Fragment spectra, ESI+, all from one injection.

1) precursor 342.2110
Trace [0-10%]: [107.070 [C4H11O3+],207.121 [C9H19O5+ (C5H13NO3 lost)],282.095,101.059 [C5H9O2+],250.106,278.137,165.111 [C7H17O4+ (C7H15NO4 lost)]]
Minor [10-30%]: [324.142,147.064 [C6H11O4+ (C8H21NO4 lost)],251.147 [C11H23O6+ (C3H9NO2 lost)],163.096 [C7H15O4+ (C7H17NO4 lost)],269.158 [C11H25O7+ (C3H7NO lost)],191.091,324.179,306.095,278.101,117.054 [C5H9O3+],306.132,296.111]
Major [30-70%]: [133.085 [C6H13O3+],89.059 [C4H9O2+],297.152 [C12H25O8+ (C2H7N lost)],131.069 [C6H11O3+],87.043 [C4H7O2+],324.105,175.096 [C8H15O4+ (C6H17NO4 lost)],177.111 [C8H17O4+ (C6H15NO4 lost)]]
Dominant [70-100%]: [103.038 [C4H7O3+]]
-> Tentatively CCOC(=O)COCCOCCOCCOCCOCCO or a related isomer (C14H28O8, [M+NH4]+). Estimated probability 0.51. RT = 2.7 min.
Possible structures for C14H28O8 [M+NH4]+ (probability): CCOC(=O)COCCOCCOCCOCCOCCO 0.42 | none of these 0.58

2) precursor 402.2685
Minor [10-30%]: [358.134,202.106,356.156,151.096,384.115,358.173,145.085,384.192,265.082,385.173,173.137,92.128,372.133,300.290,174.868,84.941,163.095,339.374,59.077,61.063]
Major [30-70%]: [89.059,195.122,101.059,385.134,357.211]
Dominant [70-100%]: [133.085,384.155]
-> Tentative composition C17H40NO9+. RT = 2.7 min

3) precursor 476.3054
Trace [0-10%]: [251.148 [C11H23O6+ (*COCCOCCOCCOCCOCCO)],107.070 [C4H11O3+ (*OCCOCCO)],175.096 [C8H15O4+],412.146,384.148,181.106 [C7H17O5+],444.175,131.070 [C6H11O3+],432.177,414.156]
Minor [10-30%]: [119.070 [C5H11O3+ (*COCCOCCO)],458.202,207.122 [C9H19O5+ (*COCCOCCOCCOCCO)],177.111 [C8H17O4+ (*CCOCCOCCOCCO)],151.096 [C6H15O4+ (*OCCOCCOCCO)],195.121 [C8H19O5+ (*OCCOCCOCCOCCO)],431.246 [C18H39O11+ (C2H7N lost)],430.160,416.138,440.134,269.160,444.132]
Major [30-70%]: [101.059 [C5H9O2+],145.085 [C7H13O3+],163.095 [C7H15O4+ (*COCCOCCOCCO)],458.142]
Dominant [70-100%]: [133.085 [C6H13O3+ (*CCOCCOCCO)],89.059 [C4H9O2+ (*CCOCCO)]]
-> [M+NH4]+ of C20H42O11, probably decaethylene glycol, OCCOCCOCCOCCOCCOCCOCCOCCOCCOCCO. Likely class: Organooxygen compounds. Estimated probability 0.82. RT = 2.8 min.
Possible structures for C20H42O11 [M+NH4]+ (probability): decaethylene glycol, OCCOCCOCCOCCOCCOCCOCCOCCOCCOCCO 0.82 | none of these 0.18

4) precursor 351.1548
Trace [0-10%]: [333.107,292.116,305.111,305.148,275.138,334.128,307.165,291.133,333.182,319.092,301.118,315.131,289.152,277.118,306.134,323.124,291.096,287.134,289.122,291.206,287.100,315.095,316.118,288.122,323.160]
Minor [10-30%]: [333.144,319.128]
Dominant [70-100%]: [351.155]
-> Tentative composition C17H23N2O6+. RT = 2.8 min

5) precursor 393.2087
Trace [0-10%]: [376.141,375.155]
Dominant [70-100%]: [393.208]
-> Composition C16H34NaO9+; not identified further. This ion alone may not settle the call. RT = 2.9 min

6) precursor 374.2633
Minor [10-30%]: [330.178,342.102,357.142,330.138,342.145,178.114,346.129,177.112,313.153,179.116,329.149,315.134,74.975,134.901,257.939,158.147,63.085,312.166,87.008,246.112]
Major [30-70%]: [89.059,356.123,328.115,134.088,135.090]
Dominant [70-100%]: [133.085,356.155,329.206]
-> By mass alone: 133.085 C6H13O3+, 89.059 C4H9O2+. Commonly read as 133.085 (polyethylene glycol unit), 89.059 (polyethylene glycol unit), though other structures fit. RT = 3.0 min

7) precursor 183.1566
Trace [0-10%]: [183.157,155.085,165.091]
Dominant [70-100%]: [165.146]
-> Neutral losses: H2O to 165.146. RT = 3.1 min

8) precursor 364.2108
Trace [0-10%]: [332.184 [C19H26NO4+ (CH4O lost)],346.165,346.128]
Dominant [70-100%]: [364.210 [C20H30NO5+ precursor]]
-> Tentative composition C20H30NO5+. Estimated probability 0.67. RT = 3.1 min

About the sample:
Source given for the study: environmental samples
MS platform: LTQ Orbitrap Elite
Material: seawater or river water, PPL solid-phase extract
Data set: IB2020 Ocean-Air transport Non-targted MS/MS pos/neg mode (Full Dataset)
